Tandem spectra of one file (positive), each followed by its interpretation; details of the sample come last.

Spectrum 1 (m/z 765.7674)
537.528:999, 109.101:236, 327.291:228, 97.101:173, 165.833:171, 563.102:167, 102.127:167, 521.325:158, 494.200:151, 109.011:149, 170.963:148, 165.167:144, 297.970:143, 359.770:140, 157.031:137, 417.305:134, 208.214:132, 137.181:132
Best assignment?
Ion formula probably C50H101O4+. A better scan would help confirm this. Observed at 30.0 min.

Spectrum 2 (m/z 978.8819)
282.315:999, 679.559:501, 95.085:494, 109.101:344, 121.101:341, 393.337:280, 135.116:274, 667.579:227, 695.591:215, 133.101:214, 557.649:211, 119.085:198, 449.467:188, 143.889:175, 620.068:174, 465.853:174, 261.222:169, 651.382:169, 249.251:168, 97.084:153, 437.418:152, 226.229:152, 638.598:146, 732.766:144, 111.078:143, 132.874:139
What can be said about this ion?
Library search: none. No formula scored well. Fragments with one fitting formula: 135.116 C10H15+, 133.101 C10H13+, 121.101 C9H13+, 119.085 C9H11+, 109.101 C8H13+, 95.085 C7H11+. Observed at 30.0 min.

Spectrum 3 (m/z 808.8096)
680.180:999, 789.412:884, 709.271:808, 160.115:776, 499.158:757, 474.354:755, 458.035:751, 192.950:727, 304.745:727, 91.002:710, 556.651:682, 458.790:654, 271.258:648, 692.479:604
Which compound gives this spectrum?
Ion formula probably C52H106NO4+. A better scan would help confirm this. Observed at 30.0 min.

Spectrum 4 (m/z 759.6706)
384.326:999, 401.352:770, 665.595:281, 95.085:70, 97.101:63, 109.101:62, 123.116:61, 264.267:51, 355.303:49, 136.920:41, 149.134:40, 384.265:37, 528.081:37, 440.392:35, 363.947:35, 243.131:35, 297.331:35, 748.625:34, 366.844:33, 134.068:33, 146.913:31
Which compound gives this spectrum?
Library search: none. No formula scored well. Fragments with one fitting formula: 123.116 C9H15+, 109.101 C8H13+, 97.101 C7H13+, 95.085 C7H11+. Observed at 30.1 min.

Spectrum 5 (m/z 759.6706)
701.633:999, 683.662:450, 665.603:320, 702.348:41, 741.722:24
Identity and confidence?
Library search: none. Formula candidates: C44H92N2O5P+ (86% of fragment height). Observed at 30.1 min.

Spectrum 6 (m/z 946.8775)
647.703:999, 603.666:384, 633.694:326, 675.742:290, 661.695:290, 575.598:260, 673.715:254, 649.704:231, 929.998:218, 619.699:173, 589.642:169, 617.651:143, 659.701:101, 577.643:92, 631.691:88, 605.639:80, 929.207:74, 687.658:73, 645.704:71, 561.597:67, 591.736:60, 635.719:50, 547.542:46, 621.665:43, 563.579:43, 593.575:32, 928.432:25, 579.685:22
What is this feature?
Ion formula probably C60H116NO6+. Observed at 30.1 min.

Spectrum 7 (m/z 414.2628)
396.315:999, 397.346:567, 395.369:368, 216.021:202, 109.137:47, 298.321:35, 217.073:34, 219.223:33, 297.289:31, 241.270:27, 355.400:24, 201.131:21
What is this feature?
Composition C25H36NO4+; not identified further. A better scan would help confirm this. Some main peaks are unassigned, so the spectrum may be mixed. Observed at 30.1 min.

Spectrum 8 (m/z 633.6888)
97.101:999 <C7H13+>, 111.116:658 <C8H15+>, 326.377:301, 125.132:226 <C9H17+>, 437.470:203 <C30H61O+>, 423.455:193 <C29H59O+>, 409.439:141 <C28H57O+>, 327.381:119, 95.085:92 <C7H11+>, 109.101:57 <C8H13+>, 139.148:42 <C10H19+>, 451.486:40 <C31H63O+>, 123.117:39, 99.117:37, 121.100:21, 135.117:21
Annotation?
C44H89O+; most likely C44H88O as [M+H]+. No structure assigned. Observed at 30.1 min.
Chance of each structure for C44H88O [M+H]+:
2-dotetracontyloxirane, CCCCCCCCCCCCCCCCCCCCCCCCCCCCCCCCCCCCCCCCCCC1CO1 4%
tetratetracontan-22-one, CCCCCCCCCCCCCCCCCCCCCCC(=O)CCCCCCCCCCCCCCCCCCCCC 4%
other 92%

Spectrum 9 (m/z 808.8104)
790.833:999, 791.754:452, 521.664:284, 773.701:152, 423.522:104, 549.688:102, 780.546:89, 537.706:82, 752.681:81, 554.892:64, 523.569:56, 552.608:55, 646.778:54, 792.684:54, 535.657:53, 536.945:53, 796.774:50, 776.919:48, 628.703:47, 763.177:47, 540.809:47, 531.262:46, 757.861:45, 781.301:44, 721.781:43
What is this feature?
Ion formula probably C52H106NO4+. A better scan would help confirm this. Observed at 30.2 min.

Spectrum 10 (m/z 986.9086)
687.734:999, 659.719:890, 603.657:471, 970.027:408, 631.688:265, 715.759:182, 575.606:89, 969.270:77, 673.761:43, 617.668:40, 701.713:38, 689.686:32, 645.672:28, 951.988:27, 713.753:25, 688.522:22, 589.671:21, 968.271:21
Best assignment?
Composition C63H120NO6+; not identified further. A better scan would help confirm this. Observed at 30.2 min.

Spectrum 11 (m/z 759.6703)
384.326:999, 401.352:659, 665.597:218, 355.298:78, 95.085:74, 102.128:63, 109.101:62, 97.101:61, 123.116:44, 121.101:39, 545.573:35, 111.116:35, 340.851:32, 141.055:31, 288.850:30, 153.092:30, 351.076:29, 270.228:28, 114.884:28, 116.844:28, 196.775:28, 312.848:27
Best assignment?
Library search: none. No formula scored well. Fragments with one fitting formula: 109.101 C8H13+, 102.128 C6H16N+, 97.101 C7H13+, 95.085 C7H11+. Observed at 30.2 min.

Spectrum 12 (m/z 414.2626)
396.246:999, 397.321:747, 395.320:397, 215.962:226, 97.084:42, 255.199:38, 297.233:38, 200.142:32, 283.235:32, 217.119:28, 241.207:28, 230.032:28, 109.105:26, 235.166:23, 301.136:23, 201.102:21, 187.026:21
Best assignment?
Ion formula probably C25H36NO4+. A better scan would help confirm this. Observed at 30.2 min.

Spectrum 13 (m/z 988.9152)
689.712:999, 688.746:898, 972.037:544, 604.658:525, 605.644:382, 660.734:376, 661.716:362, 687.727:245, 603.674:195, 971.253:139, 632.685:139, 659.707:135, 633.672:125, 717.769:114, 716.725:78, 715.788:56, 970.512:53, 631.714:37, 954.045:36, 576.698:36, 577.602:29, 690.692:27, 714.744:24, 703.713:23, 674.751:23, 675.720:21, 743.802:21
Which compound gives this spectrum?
Composition C63H120NO6+; not identified further. Likely class: Glycerolipids. What was isolated is the M+2 isotope of that ion. Observed at 30.3 min.

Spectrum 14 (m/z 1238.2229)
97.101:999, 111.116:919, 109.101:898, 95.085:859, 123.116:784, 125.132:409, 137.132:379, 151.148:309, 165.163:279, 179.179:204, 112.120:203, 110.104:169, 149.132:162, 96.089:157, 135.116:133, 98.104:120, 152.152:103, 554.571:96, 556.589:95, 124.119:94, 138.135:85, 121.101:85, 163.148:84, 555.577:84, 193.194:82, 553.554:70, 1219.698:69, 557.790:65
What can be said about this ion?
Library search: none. No formula scored well. Fragments with one fitting formula: 165.163 C12H21+, 163.148 C12H19+, 151.148 C11H19+, 149.132 C11H17+, 137.132 C10H17+, 135.116 C10H15+, 125.132 C9H17+, 123.116 C9H15+, 121.101 C9H13+, 111.116 C8H15+, 109.101 C8H13+, 97.101 C7H13+, 95.085 C7H11+. Observed at 30.3 min.

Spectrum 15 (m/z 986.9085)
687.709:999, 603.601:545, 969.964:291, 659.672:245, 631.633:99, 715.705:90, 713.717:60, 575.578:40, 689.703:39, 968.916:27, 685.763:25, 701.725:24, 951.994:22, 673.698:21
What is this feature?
Composition C63H120NO6+; not identified further. A better scan would help confirm this. Observed at 30.3 min.

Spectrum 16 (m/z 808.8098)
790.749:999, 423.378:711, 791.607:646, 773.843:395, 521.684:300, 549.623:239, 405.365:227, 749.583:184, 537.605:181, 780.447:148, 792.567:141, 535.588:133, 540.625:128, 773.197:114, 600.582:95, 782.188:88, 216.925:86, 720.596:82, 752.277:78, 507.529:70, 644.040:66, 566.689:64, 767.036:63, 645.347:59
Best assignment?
Ion formula probably C52H106NO4+. A better scan would help confirm this. Observed at 30.4 min.

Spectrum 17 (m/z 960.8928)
661.645:999 <C44H85O3+>, 603.605:409 <C41H79O2+>, 687.701:295 <C47H91O2+>, 577.590:249 <C39H77O2+>, 943.935:202, 689.673:118, 633.653:106 <C43H85O2+>, 647.752:76, 631.620:72, 575.610:65 <C40H79O+>, 675.673:63, 659.651:57, 605.630:56, 617.626:40, 589.555:40 <C39H73O3+>, 943.257:31, 715.716:27, 673.743:27, 549.530:26, 619.645:23, 925.884:23, 663.621:23, 645.622:21
What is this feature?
C61H118NO6+; most likely C61H114O6 as [M+NH4]+. No structure assigned. Likely class: Glycerolipids. Observed at 30.4 min.

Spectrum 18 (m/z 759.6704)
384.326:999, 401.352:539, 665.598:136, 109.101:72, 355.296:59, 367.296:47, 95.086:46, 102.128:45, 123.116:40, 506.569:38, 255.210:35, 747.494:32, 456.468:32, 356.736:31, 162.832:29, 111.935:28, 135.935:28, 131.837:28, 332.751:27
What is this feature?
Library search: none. Formula candidates: C44H92N2O5P+ (73% of fragment height). Fragments with one fitting formula: 109.101 C8H13+. Observed at 30.4 min.

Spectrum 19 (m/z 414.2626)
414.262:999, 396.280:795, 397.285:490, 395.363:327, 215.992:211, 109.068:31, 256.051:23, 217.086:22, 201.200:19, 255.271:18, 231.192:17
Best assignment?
Composition C25H36NO4+; not identified further. A better scan would help confirm this. Some main peaks are unassigned, so the spectrum may be mixed. Observed at 30.4 min.

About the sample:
Source given for the study: soil microbial community
Instrument: LTQ Orbitrap Velos Pro
Treatment: dry soil, no rewetting
Method: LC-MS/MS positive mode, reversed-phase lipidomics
Material: arid grassland soil
Time: 0 min after wet-up
Data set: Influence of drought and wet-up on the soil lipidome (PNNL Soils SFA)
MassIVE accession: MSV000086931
